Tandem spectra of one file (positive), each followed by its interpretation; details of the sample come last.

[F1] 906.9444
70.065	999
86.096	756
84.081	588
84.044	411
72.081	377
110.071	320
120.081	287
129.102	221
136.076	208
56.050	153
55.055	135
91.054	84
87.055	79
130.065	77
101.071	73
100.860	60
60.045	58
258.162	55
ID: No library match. No formula scored well. Fragments with one fitting formula: 136.076 C8H10NO+, 130.065 C9H8N+, 129.102 C6H13N2O+, 120.081 C8H10N+, 110.071 C5H8N3+, 101.071 C4H9N2O+, 91.054 C7H7+, 87.055 C3H7N2O+, 86.096 C5H12N+, 84.081 C5H10N+, 84.044 C4H6NO+, 72.081 C4H10N+, 70.065 C4H8N+, 60.045 C2H6NO+, 56.050 C3H6N+, 55.055 C4H7+. tR 5.1 min.

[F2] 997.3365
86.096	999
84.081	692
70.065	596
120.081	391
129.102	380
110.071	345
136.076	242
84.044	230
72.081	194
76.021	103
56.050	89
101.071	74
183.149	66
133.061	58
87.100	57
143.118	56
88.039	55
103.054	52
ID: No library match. No formula scored well. Fragments with one fitting formula: 143.118 C7H15N2O+, 136.076 C8H10NO+, 129.102 C6H13N2O+, 120.081 C8H10N+, 110.071 C5H8N3+, 103.054 C8H7+, 101.071 C4H9N2O+, 88.039 C3H6NO2+, 86.096 C5H12N+, 84.081 C5H10N+, 84.044 C4H6NO+, 72.081 C4H10N+, 70.065 C4H8N+, 56.050 C3H6N+. tR 5.5 min.

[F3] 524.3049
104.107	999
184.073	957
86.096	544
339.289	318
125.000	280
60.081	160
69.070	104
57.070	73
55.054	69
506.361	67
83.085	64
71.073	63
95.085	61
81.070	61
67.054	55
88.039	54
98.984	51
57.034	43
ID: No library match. No formula scored well. Fragments with one fitting formula: 104.107 C5H14NO+, 95.085 C7H11+, 88.039 C3H6NO2+, 86.096 C5H12N+, 83.085 C6H11+, 81.070 C6H9+, 69.070 C5H9+, 67.054 C5H7+, 60.081 C3H10N+, 57.070 C4H9+, 55.054 C4H7+. tR 8.3 min.

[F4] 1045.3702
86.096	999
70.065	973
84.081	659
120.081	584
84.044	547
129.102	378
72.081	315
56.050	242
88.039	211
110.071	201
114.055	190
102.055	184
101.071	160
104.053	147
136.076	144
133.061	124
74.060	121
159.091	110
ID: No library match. No formula scored well. Fragments with one fitting formula: 159.091 C10H11N2+, 136.076 C8H10NO+, 129.102 C6H13N2O+, 120.081 C8H10N+, 114.055 C5H8NO2+, 110.071 C5H8N3+, 102.055 C4H8NO2+, 101.071 C4H9N2O+, 88.039 C3H6NO2+, 86.096 C5H12N+, 84.081 C5H10N+, 84.044 C4H6NO+, 74.060 C3H8NO+, 72.081 C4H10N+, 70.065 C4H8N+, 56.050 C3H6N+. tR 5.2 min.

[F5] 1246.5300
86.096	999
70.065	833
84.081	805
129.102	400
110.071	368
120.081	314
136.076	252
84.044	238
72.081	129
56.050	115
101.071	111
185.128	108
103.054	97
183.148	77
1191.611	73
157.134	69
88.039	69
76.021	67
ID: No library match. No formula scored well. Fragments with one fitting formula: 157.134 C8H17N2O+, 136.076 C8H10NO+, 129.102 C6H13N2O+, 120.081 C8H10N+, 110.071 C5H8N3+, 103.054 C8H7+, 101.071 C4H9N2O+, 88.039 C3H6NO2+, 86.096 C5H12N+, 84.081 C5H10N+, 84.044 C4H6NO+, 72.081 C4H10N+, 70.065 C4H8N+, 56.050 C3H6N+. tR 5.6 min.

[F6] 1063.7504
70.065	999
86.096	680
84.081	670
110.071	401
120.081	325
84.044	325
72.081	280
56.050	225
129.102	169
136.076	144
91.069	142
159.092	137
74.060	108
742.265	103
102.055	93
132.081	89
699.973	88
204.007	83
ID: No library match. No formula scored well. Fragments with one fitting formula: 159.092 C10H11N2+, 136.076 C8H10NO+, 132.081 C9H10N+, 129.102 C6H13N2O+, 120.081 C8H10N+, 110.071 C5H8N3+, 102.055 C4H8NO2+, 86.096 C5H12N+, 84.081 C5H10N+, 84.044 C4H6NO+, 74.060 C3H8NO+, 72.081 C4H10N+, 70.065 C4H8N+, 56.050 C3H6N+. tR 5.1 min.

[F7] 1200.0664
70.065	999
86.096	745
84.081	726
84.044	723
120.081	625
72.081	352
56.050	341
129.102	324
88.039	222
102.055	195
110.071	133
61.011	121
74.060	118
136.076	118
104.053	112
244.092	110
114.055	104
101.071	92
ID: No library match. No formula scored well. Fragments with one fitting formula: 136.076 C8H10NO+, 129.102 C6H13N2O+, 120.081 C8H10N+, 114.055 C5H8NO2+, 110.071 C5H8N3+, 102.055 C4H8NO2+, 101.071 C4H9N2O+, 88.039 C3H6NO2+, 86.096 C5H12N+, 84.081 C5H10N+, 84.044 C4H6NO+, 74.060 C3H8NO+, 72.081 C4H10N+, 70.065 C4H8N+, 56.050 C3H6N+. tR 5.3 min.

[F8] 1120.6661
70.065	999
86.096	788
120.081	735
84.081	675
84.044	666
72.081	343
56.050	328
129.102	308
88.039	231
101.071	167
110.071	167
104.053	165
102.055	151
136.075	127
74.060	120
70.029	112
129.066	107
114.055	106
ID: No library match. No formula scored well. Fragments with one fitting formula: 136.075 C8H10NO+, 129.066 C5H9N2O2+, 120.081 C8H10N+, 114.055 C5H8NO2+, 110.071 C5H8N3+, 102.055 C4H8NO2+, 101.071 C4H9N2O+, 88.039 C3H6NO2+, 86.096 C5H12N+, 84.081 C5H10N+, 84.044 C4H6NO+, 74.060 C3H8NO+, 72.081 C4H10N+, 70.065 C4H8N+, 70.029 C3H4NO+, 56.050 C3H6N+. tR 5.3 min.

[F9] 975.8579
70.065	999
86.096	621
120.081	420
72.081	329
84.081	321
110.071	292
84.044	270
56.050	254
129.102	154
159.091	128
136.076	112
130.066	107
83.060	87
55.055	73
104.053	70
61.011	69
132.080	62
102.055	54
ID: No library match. No formula scored well. Fragments with one fitting formula: 159.091 C10H11N2+, 136.076 C8H10NO+, 132.080 C9H10N+, 130.066 C9H8N+, 120.081 C8H10N+, 110.071 C5H8N3+, 102.055 C4H8NO2+, 86.096 C5H12N+, 84.081 C5H10N+, 84.044 C4H6NO+, 83.060 C4H7N2+, 72.081 C4H10N+, 70.065 C4H8N+, 56.050 C3H6N+, 55.055 C4H7+. tR 5.6 min.

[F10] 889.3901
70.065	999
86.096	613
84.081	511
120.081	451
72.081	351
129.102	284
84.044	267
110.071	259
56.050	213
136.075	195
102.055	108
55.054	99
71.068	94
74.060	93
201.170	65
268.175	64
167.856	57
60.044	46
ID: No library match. No formula scored well. Fragments with one fitting formula: 136.075 C8H10NO+, 120.081 C8H10N+, 110.071 C5H8N3+, 102.055 C4H8NO2+, 86.096 C5H12N+, 84.081 C5H10N+, 84.044 C4H6NO+, 74.060 C3H8NO+, 72.081 C4H10N+, 70.065 C4H8N+, 56.050 C3H6N+, 55.054 C4H7+. tR 5.3 min.

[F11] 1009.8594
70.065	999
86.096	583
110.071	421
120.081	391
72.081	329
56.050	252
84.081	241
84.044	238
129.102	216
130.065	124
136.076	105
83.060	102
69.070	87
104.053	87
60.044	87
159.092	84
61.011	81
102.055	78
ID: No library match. No formula scored well. Fragments with one fitting formula: 159.092 C10H11N2+, 136.076 C8H10NO+, 130.065 C9H8N+, 129.102 C6H13N2O+, 120.081 C8H10N+, 110.071 C5H8N3+, 102.055 C4H8NO2+, 86.096 C5H12N+, 84.081 C5H10N+, 84.044 C4H6NO+, 83.060 C4H7N2+, 72.081 C4H10N+, 70.065 C4H8N+, 69.070 C5H9+, 60.044 C2H6NO+, 56.050 C3H6N+. tR 5.6 min.

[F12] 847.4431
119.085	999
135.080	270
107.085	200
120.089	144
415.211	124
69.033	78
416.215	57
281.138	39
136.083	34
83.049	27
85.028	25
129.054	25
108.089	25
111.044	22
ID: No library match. No formula scored well. Fragments with one fitting formula: 135.080 C9H11O+, 119.085 C9H11+, 107.085 C8H11+, 69.033 C4H5O+. tR 6.7 min.

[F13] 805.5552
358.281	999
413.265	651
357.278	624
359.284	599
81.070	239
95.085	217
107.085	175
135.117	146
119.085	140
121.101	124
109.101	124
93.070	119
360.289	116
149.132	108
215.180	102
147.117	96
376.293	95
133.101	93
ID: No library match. No formula scored well. Fragments with one fitting formula: 149.132 C11H17+, 147.117 C11H15+, 135.117 C10H15+, 133.101 C10H13+, 121.101 C9H13+, 119.085 C9H11+, 109.101 C8H13+, 107.085 C8H11+, 95.085 C7H11+, 93.070 C7H9+, 81.070 C6H9+. tR 6.9 min.

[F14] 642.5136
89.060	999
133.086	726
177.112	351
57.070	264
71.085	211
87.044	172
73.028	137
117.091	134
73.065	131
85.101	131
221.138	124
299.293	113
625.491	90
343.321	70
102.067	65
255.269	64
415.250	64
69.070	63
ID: [M+NH4]+ of C33H68O10; a weak lead is CCCCCCCCCCCCCCCOCCOCCOCCOCCOCCOCCOCCOCCOCCO or something close to it. Likely class: Organooxygen compounds. Estimated probability 0.56. tR 9.1 min.
Chance of each structure for C33H68O10 [M+NH4]+: CCCCCCCCCCCCCCCOCCOCCOCCOCCOCCOCCOCCOCCOCCO (0.56); not listed (0.44)
Peak assignments: m/z 57.070 C4H9+; m/z 69.070 C5H9+; m/z 71.085 C5H11+; m/z 73.028 C3H5O2+; m/z 73.065 C4H9O+; m/z 85.101 C6H13+; m/z 87.044 C4H7O2+; m/z 89.060 C4H9O2+; m/z 117.091 C6H13O2+; m/z 133.086 C6H13O3+; m/z 177.112 C8H17O4+; m/z 221.138 C10H21O5+; m/z 255.269 C17H35O+; m/z 299.293 C19H39O2+; m/z 343.321 C21H43O3+

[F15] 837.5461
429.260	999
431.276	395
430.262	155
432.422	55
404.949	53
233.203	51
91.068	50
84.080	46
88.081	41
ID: Ion C48H78NaO10+, likely [M+Na]+ of C48H78O10; structure open. This ion alone may not settle the call. Estimated probability 0.77. tR 5.8 min.
Peak assignments: m/z 429.260 C24H38NaO5+; m/z 431.276 C24H40NaO5+

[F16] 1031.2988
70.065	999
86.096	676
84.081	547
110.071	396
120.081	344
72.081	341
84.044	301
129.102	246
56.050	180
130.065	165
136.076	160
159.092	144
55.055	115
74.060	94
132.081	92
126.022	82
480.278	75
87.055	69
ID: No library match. No formula scored well. Fragments with one fitting formula: 159.092 C10H11N2+, 136.076 C8H10NO+, 132.081 C9H10N+, 130.065 C9H8N+, 129.102 C6H13N2O+, 120.081 C8H10N+, 110.071 C5H8N3+, 87.055 C3H7N2O+, 86.096 C5H12N+, 84.081 C5H10N+, 84.044 C4H6NO+, 74.060 C3H8NO+, 72.081 C4H10N+, 70.065 C4H8N+, 56.050 C3H6N+, 55.055 C4H7+. tR 5.1 min.

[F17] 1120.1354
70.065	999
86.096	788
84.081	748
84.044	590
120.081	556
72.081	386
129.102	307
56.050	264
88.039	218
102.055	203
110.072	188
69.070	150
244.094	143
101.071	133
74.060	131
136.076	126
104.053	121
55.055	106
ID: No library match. No formula scored well. Fragments with one fitting formula: 136.076 C8H10NO+, 129.102 C6H13N2O+, 120.081 C8H10N+, 102.055 C4H8NO2+, 101.071 C4H9N2O+, 88.039 C3H6NO2+, 86.096 C5H12N+, 84.081 C5H10N+, 84.044 C4H6NO+, 74.060 C3H8NO+, 72.081 C4H10N+, 70.065 C4H8N+, 69.070 C5H9+, 56.050 C3H6N+, 55.055 C4H7+. tR 5.3 min.

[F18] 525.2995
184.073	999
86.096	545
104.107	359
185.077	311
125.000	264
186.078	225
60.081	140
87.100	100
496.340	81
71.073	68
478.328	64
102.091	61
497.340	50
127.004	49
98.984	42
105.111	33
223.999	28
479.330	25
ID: Tentatively the lipid PC 16:1;O (C24H46NO9P, [M+H]+). The selected precursor is its M+1 isotope peak. Estimated probability 0.63. tR 7.6 min.

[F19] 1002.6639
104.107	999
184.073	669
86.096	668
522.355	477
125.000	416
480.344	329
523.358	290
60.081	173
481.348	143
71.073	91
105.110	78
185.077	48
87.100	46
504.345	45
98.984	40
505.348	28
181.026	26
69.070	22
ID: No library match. No formula scored well. Fragments with one fitting formula: 104.107 C5H14NO+, 86.096 C5H12N+, 60.081 C3H10N+. tR 7.7 min.

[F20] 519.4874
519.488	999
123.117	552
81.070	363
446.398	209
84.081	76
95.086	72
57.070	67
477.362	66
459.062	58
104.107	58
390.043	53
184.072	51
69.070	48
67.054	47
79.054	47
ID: Ion C33H63N2O2+, likely [M+H]+ of C33H62N2O2; structure open. Estimated probability 0.90. tR 8.3 min.
Chance of each structure for C33H62N2O2 [M+H]+: CCCCCCCCCCCCCCCCCCCCC1CC(=O)N(C2CC(C)(C)NC(C)(C)C2)C1=O (in silico) (0.19); CCCCCCCCCCC1(CCCCCCCCCC)CC(=O)N(C2CC(C)(C)NC(C)(C)C2)C1=O (0.05); not listed (0.76)
Peak assignments: m/z 57.070 C4H9+; m/z 67.054 C5H7+; m/z 69.070 C5H9+; m/z 79.054 C6H7+; m/z 81.070 C6H9+; m/z 84.081 C5H10N+; m/z 95.086 C7H11+; m/z 104.107 C5H14NO+; m/z 123.117 C9H15+; m/z 446.398 C29H52NO2+ loss of C4H11N; m/z 519.488 C33H63N2O2+ (precursor)

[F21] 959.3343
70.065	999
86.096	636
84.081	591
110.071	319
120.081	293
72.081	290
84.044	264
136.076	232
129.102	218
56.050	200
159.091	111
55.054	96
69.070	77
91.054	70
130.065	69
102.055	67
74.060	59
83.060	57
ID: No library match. No formula scored well. Fragments with one fitting formula: 159.091 C10H11N2+, 136.076 C8H10NO+, 130.065 C9H8N+, 129.102 C6H13N2O+, 120.081 C8H10N+, 110.071 C5H8N3+, 102.055 C4H8NO2+, 91.054 C7H7+, 86.096 C5H12N+, 84.081 C5H10N+, 84.044 C4H6NO+, 83.060 C4H7N2+, 74.060 C3H8NO+, 72.081 C4H10N+, 70.065 C4H8N+, 69.070 C5H9+, 56.050 C3H6N+, 55.054 C4H7+. tR 5.1 min.

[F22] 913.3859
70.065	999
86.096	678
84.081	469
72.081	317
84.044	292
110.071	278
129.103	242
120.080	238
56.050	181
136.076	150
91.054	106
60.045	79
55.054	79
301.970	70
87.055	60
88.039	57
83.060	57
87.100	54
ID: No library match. No formula scored well. Fragments with one fitting formula: 136.076 C8H10NO+, 129.103 C6H13N2O+, 120.080 C8H10N+, 110.071 C5H8N3+, 91.054 C7H7+, 88.039 C3H6NO2+, 87.055 C3H7N2O+, 86.096 C5H12N+, 84.081 C5H10N+, 84.044 C4H6NO+, 83.060 C4H7N2+, 72.081 C4H10N+, 70.065 C4H8N+, 60.045 C2H6NO+, 56.050 C3H6N+, 55.054 C4H7+. tR 5.1 min.

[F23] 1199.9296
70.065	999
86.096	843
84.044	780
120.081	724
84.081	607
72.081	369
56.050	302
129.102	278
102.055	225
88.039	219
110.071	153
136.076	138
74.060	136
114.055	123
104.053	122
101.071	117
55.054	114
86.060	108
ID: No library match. No formula scored well. Fragments with one fitting formula: 136.076 C8H10NO+, 129.102 C6H13N2O+, 120.081 C8H10N+, 114.055 C5H8NO2+, 110.071 C5H8N3+, 102.055 C4H8NO2+, 101.071 C4H9N2O+, 88.039 C3H6NO2+, 86.096 C5H12N+, 86.060 C4H8NO+, 84.081 C5H10N+, 84.044 C4H6NO+, 74.060 C3H8NO+, 72.081 C4H10N+, 70.065 C4H8N+, 56.050 C3H6N+, 55.054 C4H7+. tR 5.3 min.

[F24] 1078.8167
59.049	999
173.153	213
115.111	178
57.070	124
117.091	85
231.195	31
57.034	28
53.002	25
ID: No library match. No formula scored well. Fragments with one fitting formula: 173.153 C10H21O2+, 117.091 C6H13O2+, 59.049 C3H7O+, 57.070 C4H9+. tR 9.6 min.

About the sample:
Organism or sample type: Mus musculus
Acquired on: Q Exactive
Sample: extract: 70% methanol; genotype: wild type; material: cecum
Dataset: BAAT knockout mouse metabolome
